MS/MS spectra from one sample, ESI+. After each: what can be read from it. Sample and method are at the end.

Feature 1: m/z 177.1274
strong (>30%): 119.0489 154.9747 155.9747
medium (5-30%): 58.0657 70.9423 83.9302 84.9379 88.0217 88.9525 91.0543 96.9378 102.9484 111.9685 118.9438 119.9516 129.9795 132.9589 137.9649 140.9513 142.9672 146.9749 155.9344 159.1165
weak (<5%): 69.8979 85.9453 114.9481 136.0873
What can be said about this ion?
Best ion formula, uncertain: C12H17O+. This ion alone may not settle the call. Some main peaks are unassigned, so the spectrum may be mixed. Observed at 136 s.

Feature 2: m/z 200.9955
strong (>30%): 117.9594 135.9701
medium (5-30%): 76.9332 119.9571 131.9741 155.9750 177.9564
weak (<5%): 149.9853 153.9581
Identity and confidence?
Likely inorganic or metal-containing ion. Observed at 137 s.

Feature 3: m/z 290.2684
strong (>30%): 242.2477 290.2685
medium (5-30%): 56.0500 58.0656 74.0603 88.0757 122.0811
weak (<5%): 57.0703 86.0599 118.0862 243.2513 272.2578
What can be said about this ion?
[M+H]+ of C16H35NO3; a weak lead is N,N-bis(2-hydroxyethyl)dodecan-1-amine oxide, CCCCCCCCCCCC[N+]([O-])(CCO)CCO or something close to it. Likely class: Organonitrogen compounds. Observed at 137 s.
Structure candidates for C16H35NO3 [M+H]+, most likely first: N,N-bis(2-hydroxyethyl)dodecan-1-amine oxide, CCCCCCCCCCCC[N+]([O-])(CCO)CCO 0.31; not listed 0.69
Peak assignments: 290.2685 = C16H36NO3+ (precursor); 272.2578 = C16H34NO2+; 242.2477 = C15H32NO+; 122.0811 = C4H12NO3+; 118.0862 = C5H12NO2+; 88.0757 = C4H10NO+; 86.0599 = C4H8NO+; 74.0603 = C3H8NO+; 58.0656 = C3H8N+; 57.0703 = C4H9+; 56.0500 = C3H6N+

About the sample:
Instrument: Q Exactive
Run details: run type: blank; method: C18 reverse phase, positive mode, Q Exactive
Dataset: ONR Primary - Stool
Keywords: sleep, GNPS, ONR, Stool, Metabolomics
MassIVE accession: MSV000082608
